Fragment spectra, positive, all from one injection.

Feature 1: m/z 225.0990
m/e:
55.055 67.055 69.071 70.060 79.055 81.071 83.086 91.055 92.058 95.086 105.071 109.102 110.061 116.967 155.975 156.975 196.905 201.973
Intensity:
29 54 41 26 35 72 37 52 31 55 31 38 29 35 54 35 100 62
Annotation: Fragments with one fitting formula: 109.102 C8H13+, 105.071 C8H9+, 95.086 C7H11+, 91.055 C7H7+, 83.086 C6H11+, 81.071 C6H9+, 79.055 C6H7+, 69.071 C5H9+, 67.055 C5H7+, 55.055 C4H7+. Often a marker: 91.055 (benzyl or tropylium); isomers are possible. No confident formula. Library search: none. It comes off at 75 s.

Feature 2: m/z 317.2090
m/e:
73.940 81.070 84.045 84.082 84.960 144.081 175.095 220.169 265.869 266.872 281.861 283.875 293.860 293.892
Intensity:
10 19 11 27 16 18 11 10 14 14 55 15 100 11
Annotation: Fragments with one fitting formula: 84.082 C5H10N+, 84.045 C4H6NO+, 81.070 C6H9+. Often a marker: 84.082 (lysine or pipecolate immonium); isomers are possible. No confident formula. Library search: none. It comes off at 83 s.

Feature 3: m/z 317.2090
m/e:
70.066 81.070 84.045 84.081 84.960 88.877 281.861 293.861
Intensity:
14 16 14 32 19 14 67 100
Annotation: Fragments with one fitting formula: 84.081 C5H10N+, 84.045 C4H6NO+, 81.070 C6H9+, 70.066 C4H8N+. Often a marker: 84.081 (lysine or pipecolate immonium); isomers are possible. No confident formula. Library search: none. It comes off at 85 s.

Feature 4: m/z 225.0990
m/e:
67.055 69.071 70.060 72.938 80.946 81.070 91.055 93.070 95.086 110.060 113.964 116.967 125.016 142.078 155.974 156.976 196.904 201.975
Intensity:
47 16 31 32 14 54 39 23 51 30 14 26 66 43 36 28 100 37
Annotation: Fragments with one fitting formula: 95.086 C7H11+, 93.070 C7H9+, 91.055 C7H7+, 81.070 C6H9+, 69.071 C5H9+, 67.055 C5H7+. Often a marker: 91.055 (benzyl or tropylium); isomers are possible. No confident formula. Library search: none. It comes off at 84 s.

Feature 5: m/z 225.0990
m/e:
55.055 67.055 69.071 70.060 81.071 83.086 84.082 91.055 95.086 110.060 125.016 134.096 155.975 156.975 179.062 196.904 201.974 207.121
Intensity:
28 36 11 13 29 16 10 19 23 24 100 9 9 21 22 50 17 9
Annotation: Losses from the precursor: C2H8NO4P to 84.082. Fragments with one fitting formula: 95.086 C7H11+, 91.055 C7H7+, 84.082 C5H10N+, 83.086 C6H11+, 81.071 C6H9+, 69.071 C5H9+, 67.055 C5H7+, 55.055 C4H7+. Often a marker: 91.055 (benzyl or tropylium); isomers are possible. No confident formula. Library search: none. It comes off at 93 s.

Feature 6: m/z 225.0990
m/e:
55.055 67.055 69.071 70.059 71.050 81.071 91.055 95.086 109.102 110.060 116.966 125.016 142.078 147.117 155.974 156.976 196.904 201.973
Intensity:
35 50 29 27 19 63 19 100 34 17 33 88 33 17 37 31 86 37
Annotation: Fragments with one fitting formula: 109.102 C8H13+, 95.086 C7H11+, 91.055 C7H7+, 81.071 C6H9+, 69.071 C5H9+, 67.055 C5H7+, 55.055 C4H7+. Often a marker: 91.055 (benzyl or tropylium); isomers are possible. No confident formula. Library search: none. It comes off at 81 s.

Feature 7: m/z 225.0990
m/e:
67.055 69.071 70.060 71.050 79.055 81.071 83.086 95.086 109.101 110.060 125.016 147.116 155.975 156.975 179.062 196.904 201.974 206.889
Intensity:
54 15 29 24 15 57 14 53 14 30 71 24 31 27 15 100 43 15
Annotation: Fragments with one fitting formula: 109.101 C8H13+, 95.086 C7H11+, 83.086 C6H11+, 81.071 C6H9+, 79.055 C6H7+, 69.071 C5H9+, 67.055 C5H7+. No confident formula. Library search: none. It comes off at 96 s.

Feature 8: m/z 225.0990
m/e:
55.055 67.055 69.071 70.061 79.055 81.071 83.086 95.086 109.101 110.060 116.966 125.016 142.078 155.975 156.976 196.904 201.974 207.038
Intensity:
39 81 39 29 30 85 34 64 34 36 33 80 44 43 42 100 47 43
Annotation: Fragments with one fitting formula: 109.101 C8H13+, 95.086 C7H11+, 83.086 C6H11+, 81.071 C6H9+, 79.055 C6H7+, 69.071 C5H9+, 67.055 C5H7+, 55.055 C4H7+. No confident formula. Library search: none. It comes off at 85 s.

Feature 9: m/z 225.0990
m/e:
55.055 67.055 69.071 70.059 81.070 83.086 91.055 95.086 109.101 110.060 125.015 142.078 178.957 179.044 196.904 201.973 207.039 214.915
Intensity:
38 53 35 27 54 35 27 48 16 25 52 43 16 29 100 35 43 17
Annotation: Fragments with one fitting formula: 109.101 C8H13+, 95.086 C7H11+, 91.055 C7H7+, 83.086 C6H11+, 81.070 C6H9+, 69.071 C5H9+, 67.055 C5H7+, 55.055 C4H7+. Often a marker: 91.055 (benzyl or tropylium); isomers are possible. No confident formula. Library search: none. It comes off at 87 s.

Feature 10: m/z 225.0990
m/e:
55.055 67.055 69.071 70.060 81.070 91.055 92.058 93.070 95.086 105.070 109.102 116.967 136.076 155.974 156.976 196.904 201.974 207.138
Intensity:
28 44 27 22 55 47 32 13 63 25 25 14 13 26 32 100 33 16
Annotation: Fragments with one fitting formula: 109.102 C8H13+, 105.070 C8H9+, 95.086 C7H11+, 93.070 C7H9+, 91.055 C7H7+, 81.070 C6H9+, 69.071 C5H9+, 67.055 C5H7+, 55.055 C4H7+. Often a marker: 91.055 (benzyl or tropylium); isomers are possible. No confident formula. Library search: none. It comes off at 74 s.

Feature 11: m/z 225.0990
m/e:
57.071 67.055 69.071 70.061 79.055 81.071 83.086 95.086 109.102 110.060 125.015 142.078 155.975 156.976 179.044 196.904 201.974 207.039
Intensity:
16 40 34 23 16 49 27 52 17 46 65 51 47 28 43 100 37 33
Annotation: Fragments with one fitting formula: 109.102 C8H13+, 95.086 C7H11+, 83.086 C6H11+, 81.071 C6H9+, 79.055 C6H7+, 69.071 C5H9+, 67.055 C5H7+, 57.071 C4H9+. No confident formula. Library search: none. It comes off at 88 s.

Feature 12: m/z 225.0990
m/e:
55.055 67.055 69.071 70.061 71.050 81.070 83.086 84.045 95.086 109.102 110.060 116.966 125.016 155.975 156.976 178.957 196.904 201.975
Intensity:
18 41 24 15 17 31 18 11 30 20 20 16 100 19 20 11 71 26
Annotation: Fragments with one fitting formula: 109.102 C8H13+, 95.086 C7H11+, 84.045 C4H6NO+, 83.086 C6H11+, 81.070 C6H9+, 69.071 C5H9+, 67.055 C5H7+, 55.055 C4H7+. No confident formula. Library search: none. It comes off at 94 s.

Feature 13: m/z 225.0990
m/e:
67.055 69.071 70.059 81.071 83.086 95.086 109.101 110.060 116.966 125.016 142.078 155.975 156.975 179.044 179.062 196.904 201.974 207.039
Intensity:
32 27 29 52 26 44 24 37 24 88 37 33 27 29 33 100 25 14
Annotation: Fragments with one fitting formula: 109.101 C8H13+, 95.086 C7H11+, 83.086 C6H11+, 81.071 C6H9+, 69.071 C5H9+, 67.055 C5H7+. No confident formula. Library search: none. It comes off at 90 s.

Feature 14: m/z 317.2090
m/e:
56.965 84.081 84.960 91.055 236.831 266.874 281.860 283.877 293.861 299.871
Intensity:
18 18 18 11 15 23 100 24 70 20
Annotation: Fragments with one fitting formula: 91.055 C7H7+, 84.081 C5H10N+. Often a marker: 84.081 (lysine or pipecolate immonium); isomers are possible. No confident formula. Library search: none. It comes off at 82 s.

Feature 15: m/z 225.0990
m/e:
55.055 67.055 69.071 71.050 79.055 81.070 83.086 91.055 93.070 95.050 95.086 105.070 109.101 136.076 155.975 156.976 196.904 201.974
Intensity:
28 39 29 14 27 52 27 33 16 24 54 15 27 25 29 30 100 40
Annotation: Fragments with one fitting formula: 109.101 C8H13+, 105.070 C8H9+, 95.086 C7H11+, 93.070 C7H9+, 91.055 C7H7+, 83.086 C6H11+, 81.070 C6H9+, 79.055 C6H7+, 69.071 C5H9+, 67.055 C5H7+, 55.055 C4H7+. Often a marker: 91.055 (benzyl or tropylium); isomers are possible. No confident formula. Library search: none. It comes off at 79 s.

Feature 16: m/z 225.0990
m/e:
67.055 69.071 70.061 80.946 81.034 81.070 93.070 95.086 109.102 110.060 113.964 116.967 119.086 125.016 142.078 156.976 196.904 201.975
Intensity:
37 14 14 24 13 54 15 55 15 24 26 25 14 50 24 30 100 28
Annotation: Fragments with one fitting formula: 119.086 C9H11+, 109.102 C8H13+, 95.086 C7H11+, 93.070 C7H9+, 81.070 C6H9+, 69.071 C5H9+, 67.055 C5H7+. No confident formula. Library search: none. It comes off at 82 s.

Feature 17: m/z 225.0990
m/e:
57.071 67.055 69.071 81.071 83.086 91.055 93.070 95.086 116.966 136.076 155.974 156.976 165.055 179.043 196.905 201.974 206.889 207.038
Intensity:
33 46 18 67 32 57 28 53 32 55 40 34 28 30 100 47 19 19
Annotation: Fragments with one fitting formula: 95.086 C7H11+, 93.070 C7H9+, 91.055 C7H7+, 83.086 C6H11+, 81.071 C6H9+, 69.071 C5H9+, 67.055 C5H7+, 57.071 C4H9+. Often a marker: 91.055 (benzyl or tropylium); isomers are possible. No confident formula. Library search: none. It comes off at 78 s.

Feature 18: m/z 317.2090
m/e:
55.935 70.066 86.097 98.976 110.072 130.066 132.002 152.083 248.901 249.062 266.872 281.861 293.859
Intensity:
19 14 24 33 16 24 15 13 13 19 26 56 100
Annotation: Fragments with one fitting formula: 86.097 C5H12N+, 70.066 C4H8N+. Often a marker: 86.097 (leucine or isoleucine immonium); isomers are possible. No confident formula. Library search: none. It comes off at 74 s.

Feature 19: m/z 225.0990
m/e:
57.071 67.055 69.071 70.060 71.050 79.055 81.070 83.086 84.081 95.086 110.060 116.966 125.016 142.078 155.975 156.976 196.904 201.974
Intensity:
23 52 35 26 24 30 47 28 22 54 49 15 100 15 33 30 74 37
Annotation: Losses from the precursor: C2H8NO4P to 84.081. Fragments with one fitting formula: 95.086 C7H11+, 84.081 C5H10N+, 83.086 C6H11+, 81.070 C6H9+, 79.055 C6H7+, 69.071 C5H9+, 67.055 C5H7+, 57.071 C4H9+. Often a marker: 84.081 (lysine or pipecolate immonium); isomers are possible. No confident formula. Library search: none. It comes off at 91 s.

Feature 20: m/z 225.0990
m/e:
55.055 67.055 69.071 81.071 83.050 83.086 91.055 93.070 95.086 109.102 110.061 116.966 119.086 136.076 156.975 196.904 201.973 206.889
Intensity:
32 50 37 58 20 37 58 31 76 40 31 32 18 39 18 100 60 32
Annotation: Fragments with one fitting formula: 119.086 C9H11+, 109.102 C8H13+, 95.086 C7H11+, 93.070 C7H9+, 91.055 C7H7+, 83.086 C6H11+, 81.071 C6H9+, 69.071 C5H9+, 67.055 C5H7+, 55.055 C4H7+. Often a marker: 91.055 (benzyl or tropylium); isomers are possible. No confident formula. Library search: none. It comes off at 76 s.

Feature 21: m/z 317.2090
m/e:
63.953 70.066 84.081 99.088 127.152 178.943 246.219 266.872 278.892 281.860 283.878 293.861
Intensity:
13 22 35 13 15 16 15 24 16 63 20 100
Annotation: Fragments with one fitting formula: 84.081 C5H10N+, 70.066 C4H8N+. Often a marker: 84.081 (lysine or pipecolate immonium), 70.066 (proline immonium); isomers are possible. No confident formula. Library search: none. It comes off at 73 s.

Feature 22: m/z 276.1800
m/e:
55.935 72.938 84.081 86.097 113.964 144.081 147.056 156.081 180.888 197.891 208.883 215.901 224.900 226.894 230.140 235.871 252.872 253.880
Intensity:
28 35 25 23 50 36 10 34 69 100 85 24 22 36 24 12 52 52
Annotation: Likely inorganic or metal-containing ion. It comes off at 75 s.

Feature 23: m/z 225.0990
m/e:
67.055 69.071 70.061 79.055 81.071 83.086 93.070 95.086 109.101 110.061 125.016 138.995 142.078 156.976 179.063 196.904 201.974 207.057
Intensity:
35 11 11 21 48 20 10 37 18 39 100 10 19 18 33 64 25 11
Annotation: Fragments with one fitting formula: 95.086 C7H11+, 93.070 C7H9+, 83.086 C6H11+, 81.071 C6H9+, 79.055 C6H7+, 69.071 C5H9+, 67.055 C5H7+. No confident formula. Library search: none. It comes off at 92 s.

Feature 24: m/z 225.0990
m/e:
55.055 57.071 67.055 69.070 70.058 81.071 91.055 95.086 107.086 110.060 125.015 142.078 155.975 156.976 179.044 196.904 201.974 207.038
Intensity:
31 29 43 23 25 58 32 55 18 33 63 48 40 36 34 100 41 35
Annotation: Fragments with one fitting formula: 107.086 C8H11+, 95.086 C7H11+, 91.055 C7H7+, 81.071 C6H9+, 69.070 C5H9+, 67.055 C5H7+, 57.071 C4H9+, 55.055 C4H7+. Often a marker: 91.055 (benzyl or tropylium); isomers are possible. No confident formula. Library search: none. It comes off at 86 s.

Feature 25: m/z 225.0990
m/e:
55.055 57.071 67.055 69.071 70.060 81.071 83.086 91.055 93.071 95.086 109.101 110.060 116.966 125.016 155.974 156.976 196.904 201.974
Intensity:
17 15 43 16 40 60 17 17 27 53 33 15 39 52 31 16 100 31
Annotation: Fragments with one fitting formula: 109.101 C8H13+, 95.086 C7H11+, 93.071 C7H9+, 91.055 C7H7+, 83.086 C6H11+, 81.071 C6H9+, 69.071 C5H9+, 67.055 C5H7+, 57.071 C4H9+, 55.055 C4H7+. Often a marker: 91.055 (benzyl or tropylium); isomers are possible. No confident formula. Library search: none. It comes off at 80 s.

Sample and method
Organism or sample type: Papio
Acquired on: Q Exactive
Preparation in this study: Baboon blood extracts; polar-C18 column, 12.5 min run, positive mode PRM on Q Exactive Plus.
Material: blood
Method: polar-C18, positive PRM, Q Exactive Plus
Data set: Massive UTEP BB Pos PRM 04192019
